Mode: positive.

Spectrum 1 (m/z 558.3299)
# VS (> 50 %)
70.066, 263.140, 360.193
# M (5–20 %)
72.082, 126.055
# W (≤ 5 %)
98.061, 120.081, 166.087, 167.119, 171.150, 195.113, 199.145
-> [M+H]+ of C29H43N5O6; a weak lead is CC(C)C(N)C(=O)NC(C(=O)N1CCCC1C(=O)N1CCCC1C(=O)NC(Cc1ccccc1)C(=O)O)C(C)C or something close to it. Likely class: Polypeptides. (p = 0.67). Retention 506 s.
Possible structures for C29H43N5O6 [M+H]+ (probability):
  67% CC(C)C(N)C(=O)NC(C(=O)N1CCCC1C(=O)N1CCCC1C(=O)NC(Cc1ccccc1)C(=O)O)C(C)C
  33% not listed
Annotated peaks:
  70.066 C4H8N+
  72.082 C4H10N+
  98.061 C5H8NO+
  126.055 C6H8NO2+
  171.150 C9H19N2O+
  195.113 C10H15N2O2+
  263.140 C14H19N2O3+
  360.193 C19H26N3O4+

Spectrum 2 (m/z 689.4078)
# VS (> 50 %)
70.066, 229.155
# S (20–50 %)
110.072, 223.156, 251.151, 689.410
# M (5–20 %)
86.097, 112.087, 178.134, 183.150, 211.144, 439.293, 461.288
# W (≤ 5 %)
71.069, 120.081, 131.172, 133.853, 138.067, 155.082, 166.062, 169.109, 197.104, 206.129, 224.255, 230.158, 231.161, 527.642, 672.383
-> Small ions: 112.087 C5H10N3+, 110.072 C5H8N3+, 86.097 C5H12N+. Often a marker: 110.072 (histidine immonium); isomers are possible. Retention 507 s.

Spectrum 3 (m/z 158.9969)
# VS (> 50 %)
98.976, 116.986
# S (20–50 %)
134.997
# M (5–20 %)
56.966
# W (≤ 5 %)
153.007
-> Likely inorganic or metal-containing ion. (p = 0.80). Retention 506 s.

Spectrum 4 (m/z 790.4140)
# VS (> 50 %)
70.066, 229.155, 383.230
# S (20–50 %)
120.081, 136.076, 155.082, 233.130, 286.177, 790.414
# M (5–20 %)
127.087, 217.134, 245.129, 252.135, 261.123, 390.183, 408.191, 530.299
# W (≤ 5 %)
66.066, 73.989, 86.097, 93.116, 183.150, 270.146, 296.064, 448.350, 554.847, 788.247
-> [M+H]+ of C41H55N7O9; probably CCC(C)C(NC(=O)C1CCCN1C(=O)CNC(=O)C1CCCN1C(=O)C(Cc1ccccc1)NC(=O)C1CCCN1C(=O)C(N)Cc1ccc(O)cc1)C(=O)O or a near isomer. (p = 0.71). Retention 509 s.
Possible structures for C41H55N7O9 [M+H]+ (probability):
  71% CCC(C)C(NC(=O)C1CCCN1C(=O)CNC(=O)C1CCCN1C(=O)C(Cc1ccccc1)NC(=O)C1CCCN1C(=O)C(N)Cc1ccc(O)cc1)C(=O)O
  29% not listed
Annotated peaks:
  70.066 C4H8N+
  86.097 C5H12N+
  120.081 C8H10N+
  127.087 C6H11N2O+
  136.076 C8H10NO+
  155.082 C7H11N2O2+
  183.150 C10H19N2O+
  217.134 C13H17N2O+
  229.155 C11H21N2O3+
  233.130 C13H17N2O2+
  245.129 C14H17N2O2+
  252.135 C12H18N3O3+
  261.123 C14H17N2O3+
  270.146 C12H20N3O4+
  286.177 C13H24N3O4+
  390.183 C23H24N3O3+
  448.350 C21H46N5O5+
  530.299 C27H40N5O6+
  790.414 precursor

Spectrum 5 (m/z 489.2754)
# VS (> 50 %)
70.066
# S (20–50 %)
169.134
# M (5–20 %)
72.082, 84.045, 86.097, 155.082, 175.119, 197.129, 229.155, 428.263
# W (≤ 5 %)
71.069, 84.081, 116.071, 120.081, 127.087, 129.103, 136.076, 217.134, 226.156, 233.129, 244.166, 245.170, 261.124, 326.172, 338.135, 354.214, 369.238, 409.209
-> Small ions: 169.134 C9H17N2O+, 155.082 C7H11N2O2+, 86.097 C5H12N+. Retention 509 s.

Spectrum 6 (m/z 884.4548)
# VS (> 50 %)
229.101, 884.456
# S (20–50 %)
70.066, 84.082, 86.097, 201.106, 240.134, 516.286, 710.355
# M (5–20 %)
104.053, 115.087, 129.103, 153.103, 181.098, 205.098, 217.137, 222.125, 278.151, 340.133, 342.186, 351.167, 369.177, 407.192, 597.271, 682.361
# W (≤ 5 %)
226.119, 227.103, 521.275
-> Small ions: 153.103 C8H13N2O+, 129.103 C6H13N2O+, 115.087 C5H11N2O+, 86.097 C5H12N+, 84.082 C5H10N+. Often a marker: 86.097 (leucine or isoleucine immonium), 84.082 (lysine or pipecolate immonium); isomers are possible. Retention 506 s.

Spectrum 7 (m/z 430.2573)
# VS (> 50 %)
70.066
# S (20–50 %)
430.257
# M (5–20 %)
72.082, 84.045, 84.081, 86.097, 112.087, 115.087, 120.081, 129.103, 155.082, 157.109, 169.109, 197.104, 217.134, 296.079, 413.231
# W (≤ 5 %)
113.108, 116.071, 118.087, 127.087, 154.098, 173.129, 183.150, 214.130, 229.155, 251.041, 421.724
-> Small ions: 169.109 C7H13N4O+, 157.109 C6H13N4O+, 155.082 C7H11N2O2+, 129.103 C6H13N2O+, 120.081 C8H10N+, 115.087 C5H11N2O+, 112.087 C5H10N3+, 86.097 C5H12N+, 84.081 C5H10N+, 84.045 C4H6NO+. Retention 510 s.

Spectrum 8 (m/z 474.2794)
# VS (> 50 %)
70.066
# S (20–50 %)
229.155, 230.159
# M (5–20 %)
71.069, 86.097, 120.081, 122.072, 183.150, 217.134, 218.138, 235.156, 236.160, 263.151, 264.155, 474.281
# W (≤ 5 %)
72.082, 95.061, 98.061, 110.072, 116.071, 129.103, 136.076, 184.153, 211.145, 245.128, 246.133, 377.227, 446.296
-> Tentative composition C25H37N4O5+. The selected precursor is its M+1 isotope peak. (p = 0.67). Retention 510 s.

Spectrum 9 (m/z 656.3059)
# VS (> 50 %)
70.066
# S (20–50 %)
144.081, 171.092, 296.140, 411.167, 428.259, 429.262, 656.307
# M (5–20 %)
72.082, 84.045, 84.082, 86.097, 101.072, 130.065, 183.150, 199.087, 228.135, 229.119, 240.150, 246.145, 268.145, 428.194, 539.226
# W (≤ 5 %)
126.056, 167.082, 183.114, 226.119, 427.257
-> Likely formula C31H41N7O9 ([M+H]+, ion C31H42N7O9+). (p = 0.85). Retention 508 s.
Possible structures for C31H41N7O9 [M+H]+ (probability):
  11% CC(C)C(NC(=O)C(CCC(N)=O)NC(=O)C(CC(=O)O)NC(=O)C1Cc2c([nH]c3ccccc23)CN1C(=O)C1CCCN1)C(=O)O (in silico)
  89% not listed
Annotated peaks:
  70.066 C4H8N+
  72.082 C4H10N+
  84.045 C4H6NO+
  84.082 C5H10N+
  86.097 C5H12N+
  101.072 C4H9N2O+
  130.065 C9H8N+
  144.081 C10H10N+
  171.092 C11H11N2+
  183.150 C10H19N2O+
  199.087 C12H11N2O+
  228.135 C10H18N3O3+
  229.119 C10H17N2O4+
  240.150 C15H18N3+
  246.145 C10H20N3O4+
  268.145 C16H18N3O+
  296.140 C17H18N3O2+
  427.257 C20H35N4O6+
  539.226 C26H31N6O7+
  656.307 precursor

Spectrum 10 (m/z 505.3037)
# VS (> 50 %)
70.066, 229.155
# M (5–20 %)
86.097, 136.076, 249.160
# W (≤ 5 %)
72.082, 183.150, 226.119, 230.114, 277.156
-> [M+H]+ of C26H40N4O6; a weak lead is CCC(C)C(NC(=O)C1CCCN1C(=O)C(NC(=O)C(N)Cc1ccc(O)cc1)C(C)CC)C(=O)O or something close to it. (p = 0.53). Retention 508 s.
Annotated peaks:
  70.066 C4H8N+
  86.097 C5H12N+
  136.076 C8H10NO+
  229.155 C11H21N2O3+
  249.160 C14H21N2O2+

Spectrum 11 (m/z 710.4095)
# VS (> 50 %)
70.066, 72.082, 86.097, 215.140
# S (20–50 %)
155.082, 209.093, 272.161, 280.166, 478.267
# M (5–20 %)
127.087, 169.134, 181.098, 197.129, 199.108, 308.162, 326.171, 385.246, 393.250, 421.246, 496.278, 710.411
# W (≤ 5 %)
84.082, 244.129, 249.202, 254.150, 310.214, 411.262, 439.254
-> [M+H]+ of C33H55N7O10; probably CC(C)CC(NC(=O)C(NC(=O)C1CCCN1C(=O)C(N)CCC(=O)O)C(C)C)C(=O)NCC(=O)N1CCCC1C(=O)NC(C(=O)O)C(C)C or a near isomer. (p = 0.73). Retention 509 s.
Possible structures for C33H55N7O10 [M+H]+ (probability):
  73% CC(C)CC(NC(=O)C(NC(=O)C1CCCN1C(=O)C(N)CCC(=O)O)C(C)C)C(=O)NCC(=O)N1CCCC1C(=O)NC(C(=O)O)C(C)C
  27% not listed
Annotated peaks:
  70.066 C4H8N+
  72.082 C4H10N+
  84.082 C5H10N+
  86.097 C5H12N+
  127.087 C6H11N2O+
  155.082 C7H11N2O2+
  169.134 C9H17N2O+
  181.098 C9H13N2O2+
  197.129 C10H17N2O2+
  199.108 C9H15N2O3+
  209.093 C10H13N2O3+
  215.140 C10H19N2O3+
  272.161 C12H22N3O4+
  280.166 C14H22N3O3+
  308.162 C15H22N3O4+
  326.171 C15H24N3O5+
  385.246 C18H33N4O5+
  393.250 C19H37O8+
  421.246 C21H33N4O5+
  439.254 C20H39O10+
  496.278 C23H38N5O7+
  710.411 precursor

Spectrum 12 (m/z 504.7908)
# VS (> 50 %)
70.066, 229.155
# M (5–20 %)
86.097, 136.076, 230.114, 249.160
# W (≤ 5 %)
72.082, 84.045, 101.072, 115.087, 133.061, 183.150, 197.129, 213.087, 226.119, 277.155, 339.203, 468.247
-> Small ions: 136.076 C8H10NO+, 86.097 C5H12N+. Often a marker: 136.076 (tyrosine immonium); isomers are possible. Retention 512 s.

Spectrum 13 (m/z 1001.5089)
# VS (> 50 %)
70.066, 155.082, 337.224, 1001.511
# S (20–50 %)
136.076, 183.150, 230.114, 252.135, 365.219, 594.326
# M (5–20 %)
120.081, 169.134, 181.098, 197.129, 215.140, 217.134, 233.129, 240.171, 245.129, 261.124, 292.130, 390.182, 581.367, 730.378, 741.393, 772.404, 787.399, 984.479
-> [M+H]+ of C50H68N10O12; a weak lead is CCC(C)C(NC(=O)C1CCCN1C(=O)CNC(=O)C1CCCN1C(=O)C(Cc1ccccc1)NC(=O)C1CCCN1C(=O)C(N)Cc1ccc(O)cc1)C(=O)N1CCCC1C(=O)NC(CC(N)=O)C(=O)O or something close to it. (p = 0.51). Retention 511 s.
Possible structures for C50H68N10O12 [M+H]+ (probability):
  41% CCC(C)C(NC(=O)C1CCCN1C(=O)CNC(=O)C1CCCN1C(=O)C(Cc1ccccc1)NC(=O)C1CCCN1C(=O)C(N)Cc1ccc(O)cc1)C(=O)N1CCCC1C(=O)NC(CC(N)=O)C(=O)O
  59% not listed
Annotated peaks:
  70.066 C4H8N+
  120.081 C8H10N+
  136.076 C8H10NO+
  155.082 C7H11N2O2+
  169.134 C9H17N2O+
  181.098 C9H13N2O2+
  183.150 C10H19N2O+
  197.129 C10H17N2O2+
  215.140 C10H19N2O3+
  217.134 C13H17N2O+
  230.114 C9H16N3O4+
  233.129 C13H17N2O2+
  240.171 C12H22N3O2+
  245.129 C14H17N2O2+
  252.135 C12H18N3O3+
  261.124 C14H17N2O3+
  292.130 C14H18N3O4+
  390.182 C23H24N3O3+
  1001.511 precursor

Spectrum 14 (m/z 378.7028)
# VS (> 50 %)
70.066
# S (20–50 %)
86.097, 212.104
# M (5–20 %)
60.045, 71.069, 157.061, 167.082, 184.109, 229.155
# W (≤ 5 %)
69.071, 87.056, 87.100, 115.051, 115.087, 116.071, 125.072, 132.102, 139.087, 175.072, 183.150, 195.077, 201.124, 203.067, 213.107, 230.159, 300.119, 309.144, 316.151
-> Small ions: 167.082 C8H11N2O2+, 157.061 C6H9N2O3+, 86.097 C5H12N+. Often a marker: 86.097 (leucine or isoleucine immonium); isomers are possible. Retention 512 s.

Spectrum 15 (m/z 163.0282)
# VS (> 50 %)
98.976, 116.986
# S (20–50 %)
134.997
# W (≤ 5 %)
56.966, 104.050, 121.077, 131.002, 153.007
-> Likely inorganic or metal-containing ion. (p = 0.80). Retention 508 s.

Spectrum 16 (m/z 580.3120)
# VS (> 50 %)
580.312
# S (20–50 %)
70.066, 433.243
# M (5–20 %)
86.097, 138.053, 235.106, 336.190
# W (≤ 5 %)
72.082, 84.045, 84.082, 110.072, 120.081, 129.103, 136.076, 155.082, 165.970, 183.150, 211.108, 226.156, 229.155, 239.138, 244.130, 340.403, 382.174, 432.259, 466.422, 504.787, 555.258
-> [M+Na]+ of C29H43N5O6; a weak lead is CC(C)C(N)C(=O)NC(C(=O)N1CCCC1C(=O)N1CCCC1C(=O)NC(Cc1ccccc1)C(=O)O)C(C)C or something close to it. (p = 0.51). Retention 513 s.
Possible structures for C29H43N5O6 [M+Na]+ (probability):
  33% CC(C)C(N)C(=O)NC(C(=O)N1CCCC1C(=O)N1CCCC1C(=O)NC(Cc1ccccc1)C(=O)O)C(C)C
  67% not listed
Annotated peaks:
  70.066 C4H8N+
  72.082 C4H10N+
  84.082 C5H10N+
  86.097 C5H12N+
  136.076 C8H10NO+
  138.053 C5H9NNaO2+
  229.155 C11H21N2O3+
  235.106 C10H16N2NaO3+
  239.138 C10H20N2NaO3+
  244.130 C10H18N3O4+
  336.190 C15H27N3NaO4+
  433.243 C20H34N4NaO5+
  580.312 precursor

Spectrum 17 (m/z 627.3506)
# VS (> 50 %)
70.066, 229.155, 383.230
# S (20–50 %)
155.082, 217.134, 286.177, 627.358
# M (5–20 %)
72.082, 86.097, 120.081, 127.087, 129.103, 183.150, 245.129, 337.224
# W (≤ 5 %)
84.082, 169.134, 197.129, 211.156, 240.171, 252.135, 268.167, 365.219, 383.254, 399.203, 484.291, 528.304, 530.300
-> [M+H]+ of C32H46N6O7; probably Isoleucine, L-prolyl-phenylalanyl-prolylglycyl-prolyl-, CCC(C)C(NC(=O)C1CCCN1C(=O)CNC(=O)C1CCCN1C(=O)C(Cc1ccccc1)NC(=O)C1CCCN1)C(=O)O or a near isomer. (p = 0.74). Retention 513 s.
Possible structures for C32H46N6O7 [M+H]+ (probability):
  74% Isoleucine, L-prolyl-phenylalanyl-prolylglycyl-prolyl-, CCC(C)C(NC(=O)C1CCCN1C(=O)CNC(=O)C1CCCN1C(=O)C(Cc1ccccc1)NC(=O)C1CCCN1)C(=O)O
  26% not listed
Annotated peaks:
  70.066 C4H8N+
  72.082 C4H10N+
  86.097 C5H12N+
  120.081 C8H10N+
  127.087 C6H11N2O+
  129.103 C6H13N2O+
  155.082 C7H11N2O2+
  183.150 C10H19N2O+
  217.134 C13H17N2O+
  229.155 C11H21N2O3+
  245.129 C14H17N2O2+
  286.177 C13H24N3O4+
  383.230 C18H31N4O5+
  627.358 precursor

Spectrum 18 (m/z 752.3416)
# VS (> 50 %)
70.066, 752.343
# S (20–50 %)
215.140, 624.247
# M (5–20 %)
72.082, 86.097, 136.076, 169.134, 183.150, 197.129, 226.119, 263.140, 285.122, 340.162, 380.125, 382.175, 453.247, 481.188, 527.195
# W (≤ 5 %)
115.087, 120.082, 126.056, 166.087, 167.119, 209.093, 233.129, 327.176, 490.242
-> Likely formula C35H51N7O8S ([M+Na]+, ion C35H51N7NaO8S+). This ion alone may not settle the call. (p = 0.77). Retention 507 s.
Annotated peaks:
  70.066 C4H8N+
  72.082 C4H10N+
  86.097 C5H12N+
  120.082 C8H10N+
  136.076 C8H10NO+
  169.134 C9H17N2O+
  183.150 C10H19N2O+
  197.129 C10H17N2O2+
  209.093 C10H13N2O3+
  215.140 C10H19N2O3+
  226.119 C10H16N3O3+
  233.129 C13H17N2O2+
  263.140 C14H19N2O3+
  285.122 C14H18N2NaO3+
  340.162 C14H22N5O5+
  624.247 C29H39N5NaO7S+
  752.343 precursor

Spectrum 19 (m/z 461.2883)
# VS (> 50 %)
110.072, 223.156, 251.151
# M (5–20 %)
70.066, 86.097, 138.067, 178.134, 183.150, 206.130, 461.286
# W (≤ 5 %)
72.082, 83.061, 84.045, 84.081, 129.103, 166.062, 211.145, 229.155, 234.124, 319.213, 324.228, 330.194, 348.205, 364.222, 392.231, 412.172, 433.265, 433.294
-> Tentative formulas, best first: C23H37N6O4+ (86% of fragment height). Small ions: 138.067 C6H8N3O+, 110.072 C5H8N3+, 86.097 C5H12N+. Often a marker: 110.072 (histidine immonium); isomers are possible. Retention 513 s.

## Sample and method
Organism: Pseudomonas frederiksbergensis
Mass spectrometer: Q Exactive
Preparation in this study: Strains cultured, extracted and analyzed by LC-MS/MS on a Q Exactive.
Strain: OS210
Data set: Tiny Earth JGI strains Batch 1
